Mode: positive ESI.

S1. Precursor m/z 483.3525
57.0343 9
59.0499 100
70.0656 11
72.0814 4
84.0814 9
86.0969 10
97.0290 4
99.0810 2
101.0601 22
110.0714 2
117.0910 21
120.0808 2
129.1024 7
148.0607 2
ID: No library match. No formula scored well. Low-mass fragments fit 129.1024 C6H13N2O+, 117.0910 C6H13O2+, 101.0601 C5H9O2+, 86.0969 C5H12N+, 84.0814 C5H10N+, 70.0656 C4H8N+, 59.0499 C3H7O+. It comes off at 99 s.

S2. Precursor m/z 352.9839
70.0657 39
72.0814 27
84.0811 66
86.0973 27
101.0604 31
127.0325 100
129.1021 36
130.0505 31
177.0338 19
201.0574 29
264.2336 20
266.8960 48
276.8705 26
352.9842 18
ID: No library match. No formula scored well. Low-mass fragments fit 130.0505 C5H8NO3+, 101.0604 C5H9O2+, 84.0811 C5H10N+, 72.0814 C4H10N+, 70.0657 C4H8N+. Commonly read as 84.0811 (lysine or pipecolate immonium), 70.0657 (proline immonium), though other structures fit. It comes off at 102 s.

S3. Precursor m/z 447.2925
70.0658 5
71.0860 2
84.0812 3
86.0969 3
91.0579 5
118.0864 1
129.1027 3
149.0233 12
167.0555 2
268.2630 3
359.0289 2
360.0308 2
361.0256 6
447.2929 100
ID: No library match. No formula scored well. Low-mass fragments fit 149.0233 C8H5O3+, 129.1027 C6H13N2O+, 118.0864 C5H12NO2+, 86.0969 C5H12N+, 84.0812 C5H10N+, 71.0860 C5H11+, 70.0658 C4H8N+. Commonly read as 149.0233 (phthalate), 86.0969 (leucine or isoleucine immonium), 84.0812 (lysine or pipecolate immonium), though other structures fit. It comes off at 100 s.

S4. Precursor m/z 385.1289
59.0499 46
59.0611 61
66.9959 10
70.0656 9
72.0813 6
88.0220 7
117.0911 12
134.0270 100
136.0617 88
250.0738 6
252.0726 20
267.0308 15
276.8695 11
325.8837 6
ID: Tentatively S-adenosylhomocysteine, Nc1ncnc2c1ncn2C1OC(CSCCC(N)C(=O)O)C(O)C1O (C14H20N6O5S, [M+H]+). Likely class: 5'-deoxyribonucleosides. Confidence 0.62. It comes off at 100 s.
Chance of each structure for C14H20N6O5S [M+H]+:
- S-adenosylhomocysteine, Nc1ncnc2c1ncn2C1OC(CSCCC(N)C(=O)O)C(O)C1O 62%
- none of these 38%
Annotated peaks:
- 59.0499 C3H7O+
- 59.0611 C2H7N2+
- 70.0656 C4H8N+
- 72.0813 C4H10N+
- 88.0220 C3H6NS+
- 117.0911 C6H13O2+
- 134.0270 C4H8NO2S+
- 252.0726 C9H10N5O4+
- 267.0308 C8H7N6O3S+

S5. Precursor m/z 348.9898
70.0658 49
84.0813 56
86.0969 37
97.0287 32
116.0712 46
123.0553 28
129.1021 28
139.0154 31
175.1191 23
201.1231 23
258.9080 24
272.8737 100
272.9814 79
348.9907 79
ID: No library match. No formula scored well. Low-mass fragments fit 123.0553 C6H7N2O+, 116.0712 C5H10NO2+, 97.0287 C5H5O2+, 86.0969 C5H12N+, 84.0813 C5H10N+, 70.0658 C4H8N+. Commonly read as 86.0969 (leucine or isoleucine immonium), 84.0813 (lysine or pipecolate immonium), 70.0658 (proline immonium), though other structures fit. It comes off at 102 s.

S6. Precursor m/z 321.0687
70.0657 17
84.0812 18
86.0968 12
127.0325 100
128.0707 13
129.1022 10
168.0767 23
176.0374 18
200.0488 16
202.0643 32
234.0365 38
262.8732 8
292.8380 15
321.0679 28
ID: Ion C10H17N4O4S2+, likely [M+H]+ of C10H16N4O4S2; structure open. Confidence 0.82. It comes off at 105 s.
Chance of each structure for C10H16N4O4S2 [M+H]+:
- Cn1cnc(SSCC(N)C(=O)O)c1CC(N)C(=O)O (in silico) 21%
- none of these 79%
Annotated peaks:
- 70.0657 C4H8N+
- 84.0812 C5H10N+
- 86.0968 C5H12N+
- 127.0325 C5H7N2S+
- 128.0707 C6H10NO2+
- 129.1022 C6H13N2O+
- 168.0767 C7H10N3O2+
- 176.0374 C6H10NO3S+
- 200.0488 C7H10N3O2S+
- 202.0643 C7H12N3O2S+
- 234.0365 C7H12N3O2S2+ (loss of C3H5NO2)
- 321.0679 C10H17N4O4S2+ (precursor)

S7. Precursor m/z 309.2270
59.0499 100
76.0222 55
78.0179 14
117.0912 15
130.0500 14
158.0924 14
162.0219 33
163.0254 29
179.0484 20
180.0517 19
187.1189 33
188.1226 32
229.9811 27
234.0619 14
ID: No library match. No formula scored well. Low-mass fragments fit 158.0924 C6H12N3O2+, 117.0912 C6H13O2+. It comes off at 103 s.

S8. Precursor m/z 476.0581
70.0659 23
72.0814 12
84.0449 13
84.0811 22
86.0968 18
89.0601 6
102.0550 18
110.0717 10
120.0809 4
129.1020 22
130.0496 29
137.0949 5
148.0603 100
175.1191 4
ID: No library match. No formula scored well. Low-mass fragments fit 110.0717 C5H8N3+, 102.0550 C4H8NO2+, 89.0601 C4H9O2+, 86.0968 C5H12N+, 84.0811 C5H10N+, 84.0449 C4H6NO+, 72.0814 C4H10N+, 70.0659 C4H8N+. Commonly read as 86.0968 (leucine or isoleucine immonium), 84.0811 (lysine or pipecolate immonium), 70.0659 (proline immonium), though other structures fit. It comes off at 102 s.

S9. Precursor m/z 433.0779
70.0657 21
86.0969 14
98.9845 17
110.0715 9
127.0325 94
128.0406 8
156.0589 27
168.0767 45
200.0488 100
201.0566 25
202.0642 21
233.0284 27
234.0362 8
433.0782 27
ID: Ion C14H21N6O4S3+, likely [M+H]+ of C14H20N6O4S3; structure open. Confidence 0.88. It comes off at 101 s.
Chance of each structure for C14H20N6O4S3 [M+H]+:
- Cn1cnc(SSSc2ncn(C)c2CC(N)C(=O)O)c1CC(N)C(=O)O (in silico) 19%
- none of these 81%
Annotated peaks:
- 70.0657 C4H8N+
- 86.0969 C5H12N+
- 110.0715 C5H8N3+
- 127.0325 C5H7N2S+
- 156.0589 C6H10N3S+
- 168.0767 C7H10N3O2+
- 200.0488 C7H10N3O2S+
- 433.0782 C14H21N6O4S3+ (precursor)

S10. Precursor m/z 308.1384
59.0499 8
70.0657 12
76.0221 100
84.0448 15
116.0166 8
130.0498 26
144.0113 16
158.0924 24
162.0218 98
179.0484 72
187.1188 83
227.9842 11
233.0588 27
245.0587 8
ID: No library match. No formula scored well. Low-mass fragments fit 158.0924 C6H12N3O2+, 130.0498 C5H8NO3+, 84.0448 C4H6NO+, 70.0657 C4H8N+, 59.0499 C3H7O+. Commonly read as 84.0448 (glutamate or glutamine fragment), though other structures fit. It comes off at 100 s.

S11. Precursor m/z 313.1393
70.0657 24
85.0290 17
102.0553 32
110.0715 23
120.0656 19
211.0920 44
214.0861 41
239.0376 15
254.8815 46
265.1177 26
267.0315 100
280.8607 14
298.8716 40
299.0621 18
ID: Ion formula probably C14H21N2O6+. The call may need more than this one scan. It comes off at 104 s.

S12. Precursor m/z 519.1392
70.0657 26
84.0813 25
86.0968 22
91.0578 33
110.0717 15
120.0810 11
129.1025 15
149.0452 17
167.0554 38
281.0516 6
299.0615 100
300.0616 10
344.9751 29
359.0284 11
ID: Likely siloxane background ion. Confidence 0.95. It comes off at 100 s.

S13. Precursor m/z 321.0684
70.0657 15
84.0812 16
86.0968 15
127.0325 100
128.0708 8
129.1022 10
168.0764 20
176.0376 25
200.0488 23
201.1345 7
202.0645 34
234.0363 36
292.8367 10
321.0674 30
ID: Ion C10H17N4O4S2+, likely [M+H]+ of C10H16N4O4S2; structure open. Confidence 0.81. It comes off at 99 s.
Annotated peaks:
- 70.0657 C4H8N+
- 84.0812 C5H10N+
- 86.0968 C5H12N+
- 127.0325 C5H7N2S+
- 128.0708 C6H10NO2+
- 129.1022 C6H13N2O+
- 168.0764 C7H10N3O2+
- 176.0376 C6H10NO3S+
- 200.0488 C7H10N3O2S+
- 201.1345 C8H17N4O2+
- 202.0645 C7H12N3O2S+
- 321.0674 C10H17N4O4S2+ (precursor)

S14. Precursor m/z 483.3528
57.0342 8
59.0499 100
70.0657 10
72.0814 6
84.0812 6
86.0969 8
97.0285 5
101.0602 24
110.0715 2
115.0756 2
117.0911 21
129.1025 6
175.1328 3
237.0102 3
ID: [M+H]+ of C24H50O9, probably PPG (8), CC(O)COC(C)COC(C)COC(C)COC(C)COC(C)COC(C)COC(C)CO. Likely class: Organooxygen compounds. Confidence 0.76. It comes off at 105 s.
Chance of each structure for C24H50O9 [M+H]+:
- PPG (8), CC(O)COC(C)COC(C)COC(C)COC(C)COC(C)COC(C)COC(C)CO 76%
- CC(O)COC(C)COC(C)COC(C)COCC(C)OCC(C)OCC(C)OCC(C)O 4%
- none of these 20%
Annotated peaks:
- 57.0342 C3H5O+
- 59.0499 C3H7O+
- 97.0285 C5H5O2+
- 101.0602 C5H9O2+
- 117.0911 C6H13O2+

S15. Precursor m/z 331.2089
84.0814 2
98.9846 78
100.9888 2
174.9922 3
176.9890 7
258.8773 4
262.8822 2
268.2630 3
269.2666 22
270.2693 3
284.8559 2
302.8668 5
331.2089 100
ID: Ion C15H32NaO6+, likely [M+Na]+ of C15H32O6; structure open. This ion alone may not settle the call. Confidence 0.85. It comes off at 103 s.

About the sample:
Source: Vulcanidas insolatus
Acquired on: Q Exactive
Study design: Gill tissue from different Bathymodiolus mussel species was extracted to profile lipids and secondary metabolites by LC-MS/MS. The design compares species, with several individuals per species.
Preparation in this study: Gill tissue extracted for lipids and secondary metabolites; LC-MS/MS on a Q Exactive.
Material: gill tissue
Dataset: Bathymodiolus comp
Tags: metabolomics
MassIVE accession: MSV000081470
